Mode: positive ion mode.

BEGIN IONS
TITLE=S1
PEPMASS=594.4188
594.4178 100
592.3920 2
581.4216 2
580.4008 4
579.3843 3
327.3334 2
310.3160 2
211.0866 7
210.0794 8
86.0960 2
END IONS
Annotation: Fragments with one fitting formula: 86.0960 C5H12N+. No confident formula. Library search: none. RT 531 s.

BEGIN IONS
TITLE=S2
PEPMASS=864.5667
784.5710 14
783.5651 50
782.5620 100
724.4940 32
723.4896 32
600.4977 13
599.4998 21
262.0483 18
184.0722 14
146.9807 47 C2H5NaO4P+
END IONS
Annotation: Ion formula probably C46H84NNaO10P+. This ion alone may not settle the call. Confidence 0.74. RT 534 s.

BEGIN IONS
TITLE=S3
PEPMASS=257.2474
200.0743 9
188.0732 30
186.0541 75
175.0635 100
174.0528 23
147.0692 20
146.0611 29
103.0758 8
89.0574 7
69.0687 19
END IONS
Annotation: Ion formula probably C16H33O2+. This scan alone may not settle the call. Some main peaks are unassigned, so the spectrum may be mixed. RT 536 s.

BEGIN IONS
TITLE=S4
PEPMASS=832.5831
832.5823 100 C46H84NNaO8P+ (precursor)
775.5191 9
774.5133 27
773.5087 53 C43H75NaO8P+ loss of C3H9N
650.5198 30
649.5159 63
627.5355 12
184.0732 11
146.9815 59 C2H5NaO4P+
86.0960 8 C5H12N+
END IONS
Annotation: Ion formula probably C46H84NNaO8P+. Confidence 0.77. RT 538 s.

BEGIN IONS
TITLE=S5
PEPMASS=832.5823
832.5824 100 C46H84NNaO8P+ (precursor)
774.5104 27
773.5086 53 C43H75NaO8P+ loss of C3H9N
651.5252 8
650.5200 30
649.5161 60
627.5350 10
184.0727 11
146.9814 58 C2H5NaO4P+
86.0968 8 C5H12N+
END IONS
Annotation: Ion formula probably C46H84NNaO8P+. Confidence 0.61. RT 539 s.

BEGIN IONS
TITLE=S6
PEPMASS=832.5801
832.5795 100 C46H84NNaO8P+ (precursor)
774.5121 27
773.5073 53 C43H75NaO8P+ loss of C3H9N
651.5257 9
650.5187 29
649.5157 69
627.5355 8
184.0721 12
146.9811 60 C2H5NaO4P+
86.0961 9 C5H12N+
END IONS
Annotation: Ion formula probably C46H84NNaO8P+. Confidence 0.61. RT 540 s.

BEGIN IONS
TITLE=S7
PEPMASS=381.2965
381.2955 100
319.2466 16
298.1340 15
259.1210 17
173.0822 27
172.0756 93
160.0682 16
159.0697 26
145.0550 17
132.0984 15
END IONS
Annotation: The ion is C21H42NaO4+. This ion alone may not settle the call. Some main peaks are unassigned, so the spectrum may be mixed. RT 554 s.

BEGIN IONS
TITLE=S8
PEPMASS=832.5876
832.5847 100 C46H84NNaO8P+ (precursor)
775.5220 13 C43H77NaO8P+ loss of C3H7N
774.5120 16
773.5114 48 C43H75NaO8P+ loss of C3H9N
650.5219 20
649.5179 63
627.5471 9
184.0738 24
146.9831 57 C4H4O4P+
86.0963 13 C5H12N+
END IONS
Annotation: Ion formula probably C46H84NNaO8P+. Confidence 0.61. RT 557 s.

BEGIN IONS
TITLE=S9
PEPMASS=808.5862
808.5865 55 C46H83NO8P+ (precursor)
751.5272 10 C43H76O8P+ loss of C3H7N
750.5154 13
749.5135 26 C43H74O8P+ loss of C3H9N
627.5342 7 C41H71O4+ loss of C5H12NO4P
626.5237 10
625.5209 26 C41H69O4+ loss of C5H14NO4P
603.5377 10 C39H71O4+
184.0737 100
146.9824 70 C4H4O4P+
END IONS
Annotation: Probably PC 38:5, C46H82NO8P, as [M+H]+. This scan alone may not settle the call. Confidence 0.84. RT 559 s.

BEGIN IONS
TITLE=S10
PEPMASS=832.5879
832.5870 100 C48H83NO8P+ (precursor)
775.5249 11 C45H76O8P+ loss of C3H7N
774.5146 36
773.5135 68 C45H74O8P+ loss of C3H9N
651.5362 12 C43H71O4+ loss of C5H12NO4P
650.5247 34
649.5196 61
184.0741 34
146.9830 50 C4H4O4P+
86.0966 16 C5H12N+
END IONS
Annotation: Ion C48H83NO8P+, likely [M+H]+ of C48H82NO8P; structure open. This scan alone may not settle the call. Confidence 0.84. RT 559 s.

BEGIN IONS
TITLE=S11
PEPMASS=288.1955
288.1942 100 C18H26NO2+ (precursor)
286.1824 4
189.0751 6
188.0677 3
187.0599 3
186.0538 6
176.0696 3 C10H10NO2+ loss of C8H16
175.0632 39
122.0944 2
120.0997 2
END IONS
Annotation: The ion is C18H26NO2+. This scan alone may not settle the call. Confidence 0.93. RT 560 s.

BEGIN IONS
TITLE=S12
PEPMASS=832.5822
832.5802 100 C46H84NNaO8P+ (precursor)
775.5176 15 C43H77NaO8P+ loss of C3H7N
774.5123 25
773.5078 68 C43H75NaO8P+ loss of C3H9N
651.5280 10
650.5213 27
649.5173 64
184.0728 22
146.9816 60 C2H5NaO4P+
86.0950 15 C5H12N+
END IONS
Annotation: Ion formula probably C46H84NNaO8P+. Confidence 0.61. RT 560 s.

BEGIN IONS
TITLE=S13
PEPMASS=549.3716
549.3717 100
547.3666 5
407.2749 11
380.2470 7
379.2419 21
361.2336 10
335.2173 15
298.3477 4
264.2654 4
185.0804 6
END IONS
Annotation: Ion formula probably C32H53O7+. This scan alone may not settle the call. RT 570 s.

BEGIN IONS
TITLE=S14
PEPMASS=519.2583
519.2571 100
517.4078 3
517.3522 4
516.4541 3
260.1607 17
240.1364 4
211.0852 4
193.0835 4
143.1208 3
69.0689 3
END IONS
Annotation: Fragments with one fitting formula: 69.0689 C5H9+. No confident formula. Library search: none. RT 572 s.

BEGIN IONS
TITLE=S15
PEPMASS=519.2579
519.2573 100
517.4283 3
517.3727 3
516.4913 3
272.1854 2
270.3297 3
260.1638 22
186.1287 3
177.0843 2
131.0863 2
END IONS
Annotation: Fragments with one fitting formula: 131.0863 C10H11+. No confident formula. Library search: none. RT 574 s.

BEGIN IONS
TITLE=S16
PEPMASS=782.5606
782.5604 41 C42H82NNaO8P+ (precursor)
724.4910 11
723.4873 24 C39H73NaO8P+ loss of C3H9N
600.4979 8
599.4962 25
578.5179 5
577.5145 13
184.0714 100
146.9805 59 C2H5NaO4P+
86.0954 5 C5H12N+
END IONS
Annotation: Ion formula probably C42H82NNaO8P+. Confidence 0.64. RT 574 s.

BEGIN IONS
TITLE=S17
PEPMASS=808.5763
808.5759 86 C46H83NO8P+ (precursor)
751.5152 15
750.5067 21
749.5027 51 C43H74O8P+ loss of C3H9N
627.5263 13
626.5162 16
625.5110 53
603.5287 19
184.0712 97 C5H15NO4P+
146.9805 100
END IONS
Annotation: Ion formula probably C46H83NO8P+. This scan alone may not settle the call. Confidence 0.69. RT 575 s.

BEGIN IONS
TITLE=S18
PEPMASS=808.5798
808.5818 89 C46H83NO8P+ (precursor)
751.5206 12 C43H76O8P+ loss of C3H7N
750.5095 18
749.5083 46 C43H74O8P+ loss of C3H9N
626.5181 20
625.5151 45
603.5334 16 C39H71O4+
184.0728 96 C5H15NO4P+
146.9814 100
86.0957 13 C5H12N+
END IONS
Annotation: Ion formula probably C46H83NO8P+. This scan alone may not settle the call. Confidence 0.85. RT 576 s.

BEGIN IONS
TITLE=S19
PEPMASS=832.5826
832.5837 100 C46H84NNaO8P+ (precursor)
775.5125 19
774.5147 36
773.5047 45 C43H75NaO8P+ loss of C3H9N
651.5228 19
650.5239 35
649.5151 57
627.5369 16 C41H71O4+
184.0739 38
146.9822 77
END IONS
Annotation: Ion formula probably C46H84NNaO8P+. Confidence 0.61. RT 577 s.

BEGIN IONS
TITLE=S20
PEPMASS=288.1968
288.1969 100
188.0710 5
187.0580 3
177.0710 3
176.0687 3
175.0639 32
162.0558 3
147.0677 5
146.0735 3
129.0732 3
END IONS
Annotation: The ion is C18H26NO2+. This scan alone may not settle the call. RT 578 s.

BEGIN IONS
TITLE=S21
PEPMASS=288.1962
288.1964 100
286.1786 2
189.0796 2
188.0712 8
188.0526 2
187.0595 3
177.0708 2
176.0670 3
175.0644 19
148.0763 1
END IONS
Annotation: The ion is C18H26NO2+. This scan alone may not settle the call. RT 580 s.

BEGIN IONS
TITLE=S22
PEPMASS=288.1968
288.1952 100 C18H26NO2+ (precursor)
286.1817 5
200.0696 4
189.0884 3
188.0714 12 C11H10NO2+ loss of C7H16
187.0602 5
186.0536 5
175.0630 31
147.0726 5
146.0606 6 C9H8NO+ loss of C9H18O
END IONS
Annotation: The ion is C18H26NO2+. This scan alone may not settle the call. Confidence 0.93. RT 582 s.

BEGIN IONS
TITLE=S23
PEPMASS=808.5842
808.5842 75 C46H83NO8P+ (precursor)
751.5203 10 C43H76O8P+ loss of C3H7N
750.5145 19
749.5086 43 C43H74O8P+ loss of C3H9N
627.5355 12 C41H71O4+ loss of C5H12NO4P
626.5225 21
625.5159 50
603.5412 19
184.0728 100 C5H15NO4P+
146.9820 96
END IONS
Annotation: Probably PC 38:5, C46H82NO8P, as [M+H]+. This scan alone may not settle the call. Confidence 0.70. RT 593 s.

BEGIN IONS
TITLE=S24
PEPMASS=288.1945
288.1942 100 C18H26NO2+ (precursor)
286.1779 5
189.0781 4
188.0715 6 C11H10NO2+ loss of C7H16
187.0559 5
176.0662 6
175.0614 34
148.0737 2 C9H10NO+ loss of C9H16O
147.0662 2
146.0611 2
END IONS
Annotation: The ion is C18H26NO2+. This scan alone may not settle the call. Confidence 0.98. RT 598 s.

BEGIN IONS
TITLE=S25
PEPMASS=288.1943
288.1944 100
202.0896 2
188.0700 7 C11H10NO2+ loss of C7H16
187.0552 3
186.0547 2
176.0659 5
175.0614 18
174.0553 2 C10H8NO2+ loss of C8H18
162.0524 2
148.0776 1
END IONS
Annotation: The ion is C18H26NO2+. This scan alone may not settle the call. Confidence 0.95. RT 600 s.

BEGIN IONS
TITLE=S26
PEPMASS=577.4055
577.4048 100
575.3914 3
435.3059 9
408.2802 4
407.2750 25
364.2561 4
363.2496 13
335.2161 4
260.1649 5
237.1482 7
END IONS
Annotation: Ranked ion formulas (unconfirmed): C32H58NaO7+ 0.14. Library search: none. RT 602 s.

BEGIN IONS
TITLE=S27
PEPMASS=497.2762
497.2758 100 C24H41N4O5S+ (precursor)
495.5661 6
495.4283 7
482.4796 6
442.2171 9
441.2115 26 C20H33N4O5S+ loss of C4H8
260.1620 5
215.1246 10
214.1192 8
128.0706 5 C6H10NO2+
END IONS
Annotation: Tentatively Cc1c(C)c(S(=O)(=O)NC(N)=NCCCC(N)C(=O)OC(C)(C)C)c(C)c2c1OC(C)(C)CC2 (C24H40N4O5S, [M+H]+). This scan alone may not settle the call. Confidence 0.51. RT 603 s.
Candidates for C24H40N4O5S [M+H]+, with the chance of each: 0.51 Cc1c(C)c(S(=O)(=O)NC(N)=NCCCC(N)C(=O)OC(C)(C)C)c(C)c2c1OC(C)(C)CC2; 0.04 Cc1c(C)c(S(=O)(=O)NC(N)=NCCCCNC(=O)OC(C)(C)C)c(C)c2c1OC(C)(C)CC2; 0.45 something else

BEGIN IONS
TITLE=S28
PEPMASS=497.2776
497.2781 100 C24H41N4O5S+ (precursor)
441.2232 14
312.2846 19
285.1339 9
272.1892 11
270.1833 17 C18H24NO+
242.1522 25 C16H20NO+
240.1606 14
240.1376 11
154.1207 10
END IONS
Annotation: Tentatively Cc1c(C)c(S(=O)(=O)NC(N)=NCCCC(N)C(=O)OC(C)(C)C)c(C)c2c1OC(C)(C)CC2 (C24H40N4O5S, [M+H]+). This scan alone may not settle the call. Confidence 0.64. RT 609 s.
Candidates for C24H40N4O5S [M+H]+, with the chance of each: 0.64 Cc1c(C)c(S(=O)(=O)NC(N)=NCCCC(N)C(=O)OC(C)(C)C)c(C)c2c1OC(C)(C)CC2; 0.36 something else

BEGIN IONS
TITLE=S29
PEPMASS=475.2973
473.3378 5
419.2358 9 C24H36O4P+ loss of C4H8
364.1716 11
363.1722 81 C20H28O4P+ loss of C8H16
308.1131 11
307.1097 100 C16H20O4P+ loss of C12H24
252.0504 8
251.0468 74
210.0792 8
197.0711 4
END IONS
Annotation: Ion C28H44O4P+, likely [M+H]+ of C28H43O4P; structure open. Confidence 0.87. RT 610 s.
Candidates for C28H43O4P [M+H]+, with the chance of each: 0.30 bis(2,4-ditert-butylphenyl) hydrogen phosphate, CC(C)(C)c1ccc(OP(=O)(O)Oc2ccc(C(C)(C)C)cc2C(C)(C)C)c(C(C)(C)C)c1; 0.07 bis(2,6-ditert-butylphenyl) hydrogen phosphate, CC(C)(C)c1cccc(C(C)(C)C)c1OP(=O)(O)Oc1c(C(C)(C)C)cccc1C(C)(C)C; 0.04 CC(C)(C)CC(C)(C)c1ccc(OP(=O)(O)Oc2ccc(C(C)(C)CC(C)(C)C)cc2)cc1; 0.03 bis(3,5-ditert-butylphenyl) hydrogen phosphate, CC(C)(C)c1cc(OP(=O)(O)Oc2cc(C(C)(C)C)cc(C(C)(C)C)c2)cc(C(C)(C)C)c1; 0.56 something else

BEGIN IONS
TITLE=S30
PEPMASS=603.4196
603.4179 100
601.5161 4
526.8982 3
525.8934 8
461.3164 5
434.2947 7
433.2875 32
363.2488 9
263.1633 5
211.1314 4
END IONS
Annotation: Ion formula probably C36H59O7+. This scan alone may not settle the call. RT 612 s.

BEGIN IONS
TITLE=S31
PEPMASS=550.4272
550.4282 14 C36H56NO3+ (precursor)
288.1962 3
271.1894 27
270.1856 100 C18H24NO+
268.1718 6
END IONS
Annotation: Ion formula probably C36H56NO3+. Confidence 0.53. RT 620 s.
Candidates for C36H55NO3 [M+H]+, with the chance of each: 0.11 CCCCCC=CCC=CCCCCCCCC(=O)OCCCCCCCCCc1cc(=O)c2ccccc2[nH]1 (in silico); 0.89 something else

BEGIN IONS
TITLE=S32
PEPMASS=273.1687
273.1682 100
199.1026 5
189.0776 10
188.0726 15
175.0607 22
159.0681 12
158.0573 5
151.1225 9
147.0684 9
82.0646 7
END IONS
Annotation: Fragments with one fitting formula: 151.1225 C9H15N2+, 82.0646 C5H8N+. No confident formula. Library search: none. RT 621 s.

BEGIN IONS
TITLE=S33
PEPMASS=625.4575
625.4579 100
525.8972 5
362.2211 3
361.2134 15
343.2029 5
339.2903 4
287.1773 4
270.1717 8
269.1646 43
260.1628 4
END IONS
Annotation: Ranked ion formulas (unconfirmed): C38H61N2O5+ 0.14. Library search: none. RT 622 s.

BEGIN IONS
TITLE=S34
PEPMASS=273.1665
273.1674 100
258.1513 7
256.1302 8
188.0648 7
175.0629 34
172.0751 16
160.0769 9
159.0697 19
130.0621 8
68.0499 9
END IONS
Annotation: Fragments with one fitting formula: 68.0499 C4H6N+. No confident formula. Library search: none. RT 623 s.

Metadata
Sample origin: Pseudomonas aeruginosa
Mass spectrometer: impact
Medium: ASMDM artificial sputum medium
Setting: static 24-well plate, 37 C
Strain: PAO1
Porcine gastric mucin % w/v: 1
Time: 72 h
Study: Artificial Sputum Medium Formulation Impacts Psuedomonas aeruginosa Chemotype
Tags: artificial sputum medium, ASM, Biofilm
